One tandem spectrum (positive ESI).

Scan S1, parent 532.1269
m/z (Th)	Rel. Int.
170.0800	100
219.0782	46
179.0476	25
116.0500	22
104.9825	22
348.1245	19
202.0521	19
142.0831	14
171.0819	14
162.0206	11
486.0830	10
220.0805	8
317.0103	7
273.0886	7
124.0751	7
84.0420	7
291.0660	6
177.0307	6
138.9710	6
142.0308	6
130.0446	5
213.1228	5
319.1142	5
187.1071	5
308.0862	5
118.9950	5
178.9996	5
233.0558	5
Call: Mass differences fit C2H6O to 486.0830. Ranked ion formulas (unconfirmed): C25H26NO10S+ 0.16. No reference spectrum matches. It comes off at 5.1 min.

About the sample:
Source given for the study: food metagenome
MS platform: maXis
Method: dilution 1x
Study: GFOP - subsets - Qemistree
Accession: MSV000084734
